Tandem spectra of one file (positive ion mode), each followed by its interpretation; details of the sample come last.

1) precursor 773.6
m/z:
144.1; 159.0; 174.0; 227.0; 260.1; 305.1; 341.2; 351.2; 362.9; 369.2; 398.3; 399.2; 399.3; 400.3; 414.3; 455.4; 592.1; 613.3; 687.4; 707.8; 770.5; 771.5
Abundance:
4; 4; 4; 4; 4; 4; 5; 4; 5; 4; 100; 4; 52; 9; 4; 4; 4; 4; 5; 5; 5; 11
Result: Likely formula C24H41NO2 ([2M+Na]+, ion C48H82N2NaO4+). This ion alone may not settle the call. tR 8.2 min.

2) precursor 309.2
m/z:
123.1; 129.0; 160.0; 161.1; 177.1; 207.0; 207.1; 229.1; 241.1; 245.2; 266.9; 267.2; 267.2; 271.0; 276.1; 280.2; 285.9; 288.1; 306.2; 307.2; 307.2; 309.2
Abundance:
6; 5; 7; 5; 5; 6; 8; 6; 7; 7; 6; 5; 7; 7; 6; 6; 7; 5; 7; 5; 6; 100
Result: The ion is C16H30NaO4+. A better scan would help confirm this. tR 6.9 min.

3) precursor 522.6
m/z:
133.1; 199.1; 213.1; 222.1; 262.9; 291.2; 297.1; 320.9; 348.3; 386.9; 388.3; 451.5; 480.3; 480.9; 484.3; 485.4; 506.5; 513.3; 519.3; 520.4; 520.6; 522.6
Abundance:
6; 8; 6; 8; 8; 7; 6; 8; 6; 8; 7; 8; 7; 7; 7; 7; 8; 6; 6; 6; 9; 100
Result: Ion formula probably C36H76N+. A better scan would help confirm this. tR 8.6 min.

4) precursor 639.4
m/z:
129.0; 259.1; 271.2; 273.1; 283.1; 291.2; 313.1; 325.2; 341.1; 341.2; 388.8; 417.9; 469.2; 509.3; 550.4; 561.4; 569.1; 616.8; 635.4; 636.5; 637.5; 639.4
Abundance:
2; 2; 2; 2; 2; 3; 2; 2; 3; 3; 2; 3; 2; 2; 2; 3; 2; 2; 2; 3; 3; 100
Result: Ion formula probably C33H60NaO10+. This ion alone may not settle the call. tR 6.3 min.

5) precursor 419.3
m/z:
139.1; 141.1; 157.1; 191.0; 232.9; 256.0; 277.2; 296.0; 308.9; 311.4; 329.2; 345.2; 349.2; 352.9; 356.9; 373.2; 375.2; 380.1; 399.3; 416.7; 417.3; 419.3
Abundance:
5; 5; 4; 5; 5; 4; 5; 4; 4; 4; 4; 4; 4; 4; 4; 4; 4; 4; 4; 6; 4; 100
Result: Ion formula probably C23H40NaO5+. This ion alone may not settle the call. tR 6.5 min.

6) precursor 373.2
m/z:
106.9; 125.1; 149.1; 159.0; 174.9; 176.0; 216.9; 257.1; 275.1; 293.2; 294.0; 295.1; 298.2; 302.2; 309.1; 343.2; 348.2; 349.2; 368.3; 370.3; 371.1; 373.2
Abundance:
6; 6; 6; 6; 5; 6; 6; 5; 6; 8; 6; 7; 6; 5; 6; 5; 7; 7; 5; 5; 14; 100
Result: Ion formula probably C20H30NaO5+. A better scan would help confirm this. tR 3.9 min.

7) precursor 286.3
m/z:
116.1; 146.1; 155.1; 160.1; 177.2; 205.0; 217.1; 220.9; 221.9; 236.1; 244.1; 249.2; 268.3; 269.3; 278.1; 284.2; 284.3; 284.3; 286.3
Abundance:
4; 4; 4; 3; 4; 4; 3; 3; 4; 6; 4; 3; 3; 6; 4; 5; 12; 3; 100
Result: Ion formula probably C18H40NO+. A better scan would help confirm this. tR 8.2 min.

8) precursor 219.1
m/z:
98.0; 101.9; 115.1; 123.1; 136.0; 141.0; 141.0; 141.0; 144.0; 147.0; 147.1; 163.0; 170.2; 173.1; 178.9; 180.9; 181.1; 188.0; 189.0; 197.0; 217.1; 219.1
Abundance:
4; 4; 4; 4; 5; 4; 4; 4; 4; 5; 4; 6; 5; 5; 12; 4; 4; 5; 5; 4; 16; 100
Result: The ion is C11H16NaO3+. This ion alone may not settle the call. tR 2.8 min.

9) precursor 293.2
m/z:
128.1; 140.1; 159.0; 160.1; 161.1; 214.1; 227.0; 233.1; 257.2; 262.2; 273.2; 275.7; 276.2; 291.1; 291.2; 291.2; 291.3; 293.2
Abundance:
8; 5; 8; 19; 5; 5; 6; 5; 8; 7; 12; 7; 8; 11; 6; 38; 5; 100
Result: Ion formula probably C18H29O3+. A better scan would help confirm this. tR 5.4 min.

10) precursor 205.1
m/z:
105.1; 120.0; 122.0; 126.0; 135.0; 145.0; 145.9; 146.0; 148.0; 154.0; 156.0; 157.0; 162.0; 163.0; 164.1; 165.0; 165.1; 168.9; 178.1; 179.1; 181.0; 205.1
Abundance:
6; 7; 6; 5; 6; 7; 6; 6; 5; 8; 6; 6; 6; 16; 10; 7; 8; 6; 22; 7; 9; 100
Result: Ion formula probably C10H18N2NaO+. A better scan would help confirm this. tR 2.9 min.

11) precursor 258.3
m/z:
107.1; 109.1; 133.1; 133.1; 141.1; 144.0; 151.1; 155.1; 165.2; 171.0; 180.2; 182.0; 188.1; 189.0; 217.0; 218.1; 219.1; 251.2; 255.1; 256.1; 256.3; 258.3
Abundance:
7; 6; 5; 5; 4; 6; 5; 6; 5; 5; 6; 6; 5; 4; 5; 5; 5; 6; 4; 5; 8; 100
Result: Ion formula probably C16H36NO+. A better scan would help confirm this. tR 5.5 min.

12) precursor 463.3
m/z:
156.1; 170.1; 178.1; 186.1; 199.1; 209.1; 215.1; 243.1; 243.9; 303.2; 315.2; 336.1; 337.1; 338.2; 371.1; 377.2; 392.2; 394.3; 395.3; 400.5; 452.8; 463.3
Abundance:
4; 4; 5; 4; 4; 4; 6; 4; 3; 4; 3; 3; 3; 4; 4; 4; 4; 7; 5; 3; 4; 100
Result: The ion is C25H44NaO6+. This ion alone may not settle the call. tR 6.4 min.

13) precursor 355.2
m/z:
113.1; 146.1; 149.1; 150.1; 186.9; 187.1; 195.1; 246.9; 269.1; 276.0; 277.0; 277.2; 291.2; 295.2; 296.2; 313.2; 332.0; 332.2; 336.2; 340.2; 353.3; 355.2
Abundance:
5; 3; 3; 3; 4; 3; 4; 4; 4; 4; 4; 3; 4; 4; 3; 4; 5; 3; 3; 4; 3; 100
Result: Ion formula probably C20H28NaO4+. A better scan would help confirm this. tR 3.7 min.

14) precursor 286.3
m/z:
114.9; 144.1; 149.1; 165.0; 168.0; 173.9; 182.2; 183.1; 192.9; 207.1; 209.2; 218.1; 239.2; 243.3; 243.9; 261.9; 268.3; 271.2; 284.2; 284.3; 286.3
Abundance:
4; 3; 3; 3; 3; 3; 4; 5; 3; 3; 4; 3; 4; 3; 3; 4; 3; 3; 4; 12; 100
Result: The ion is C18H40NO+. A better scan would help confirm this. tR 8.7 min.

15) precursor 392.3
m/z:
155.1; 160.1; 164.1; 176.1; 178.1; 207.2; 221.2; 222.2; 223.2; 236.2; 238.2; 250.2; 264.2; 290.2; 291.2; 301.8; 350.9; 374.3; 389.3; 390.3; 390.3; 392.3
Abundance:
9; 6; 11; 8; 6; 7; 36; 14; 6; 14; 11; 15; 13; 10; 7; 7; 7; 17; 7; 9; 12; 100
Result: Ion formula probably C24H42NO3+. A better scan would help confirm this. tR 7.4 min.

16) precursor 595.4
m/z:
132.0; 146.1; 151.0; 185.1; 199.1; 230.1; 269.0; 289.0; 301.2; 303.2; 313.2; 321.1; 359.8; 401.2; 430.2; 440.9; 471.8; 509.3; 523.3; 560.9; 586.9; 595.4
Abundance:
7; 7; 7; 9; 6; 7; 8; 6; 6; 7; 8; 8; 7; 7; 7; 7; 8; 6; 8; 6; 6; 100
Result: Ion formula probably C31H56NaO9+. This ion alone may not settle the call. tR 6.2 min.

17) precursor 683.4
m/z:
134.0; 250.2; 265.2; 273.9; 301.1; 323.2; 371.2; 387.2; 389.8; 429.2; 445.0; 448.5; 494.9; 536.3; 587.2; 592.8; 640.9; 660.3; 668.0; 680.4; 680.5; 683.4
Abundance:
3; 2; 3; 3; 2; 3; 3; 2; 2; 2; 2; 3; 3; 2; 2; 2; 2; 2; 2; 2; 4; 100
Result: Ion formula probably C35H64NaO11+. This ion alone may not settle the call. tR 6.2 min.

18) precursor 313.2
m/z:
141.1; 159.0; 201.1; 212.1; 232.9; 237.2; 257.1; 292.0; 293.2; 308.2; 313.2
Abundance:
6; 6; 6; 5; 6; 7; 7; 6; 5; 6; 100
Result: Ion formula probably C18H26NaO3+. This ion alone may not settle the call. tR 4.8 min.

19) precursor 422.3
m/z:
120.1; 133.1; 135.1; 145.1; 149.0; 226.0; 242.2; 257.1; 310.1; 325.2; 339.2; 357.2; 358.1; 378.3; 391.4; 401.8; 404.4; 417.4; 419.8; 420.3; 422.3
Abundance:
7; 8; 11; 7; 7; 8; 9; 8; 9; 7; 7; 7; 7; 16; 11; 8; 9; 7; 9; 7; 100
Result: The ion is C26H41NNaO2+. This ion alone may not settle the call. tR 7.4 min.

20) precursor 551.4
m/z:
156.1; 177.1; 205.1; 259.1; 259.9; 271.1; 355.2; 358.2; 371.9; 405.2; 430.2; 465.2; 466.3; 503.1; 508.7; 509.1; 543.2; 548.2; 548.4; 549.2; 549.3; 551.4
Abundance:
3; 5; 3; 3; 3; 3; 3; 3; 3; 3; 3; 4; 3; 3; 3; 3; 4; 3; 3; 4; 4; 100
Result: Ion formula probably C29H52NaO8+. This ion alone may not settle the call. tR 6.3 min.

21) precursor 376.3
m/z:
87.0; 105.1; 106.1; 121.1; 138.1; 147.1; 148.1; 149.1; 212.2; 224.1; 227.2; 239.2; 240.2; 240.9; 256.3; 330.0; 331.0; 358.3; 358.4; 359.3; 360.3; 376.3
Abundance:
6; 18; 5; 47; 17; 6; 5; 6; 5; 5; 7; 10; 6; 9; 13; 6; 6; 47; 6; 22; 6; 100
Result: Likely formula C24H41NO2 ([M+H]+, ion C24H42NO2+). tR 8.2 min.
Chance of each structure for C24H41NO2 [M+H]+: 5% N-(3-Methoxybenzyl)palmitamide, CCCCCCCCCCCCCCCC(=O)NCc1cccc(OC)c1; 5% CCCCCCCCCCCCCC(O)CC(=O)NCCc1ccccc1 (in silico); 3% 9-hydroxy-N-(2-phenylethyl)hexadecanamide, CCCCCCCC(O)CCCCCCCC(=O)NCCc1ccccc1; 87% other

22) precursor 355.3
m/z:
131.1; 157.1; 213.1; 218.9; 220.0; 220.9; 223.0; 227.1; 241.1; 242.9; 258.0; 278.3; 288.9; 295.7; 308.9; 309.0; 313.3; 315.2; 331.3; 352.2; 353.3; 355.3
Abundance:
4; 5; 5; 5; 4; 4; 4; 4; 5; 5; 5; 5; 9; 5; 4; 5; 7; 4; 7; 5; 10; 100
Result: Ion formula probably C21H39O4+. A better scan would help confirm this. tR 6.7 min.

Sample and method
Source: Cyanobacteria
Acquired on: maXis
Preparation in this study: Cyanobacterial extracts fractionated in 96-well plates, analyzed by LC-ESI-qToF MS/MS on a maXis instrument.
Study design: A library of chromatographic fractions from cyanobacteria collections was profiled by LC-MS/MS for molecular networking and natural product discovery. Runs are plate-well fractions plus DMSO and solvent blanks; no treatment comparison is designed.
Method: LC-ESI-qToF MS/MS, maXis
Project: Cyanobacteria
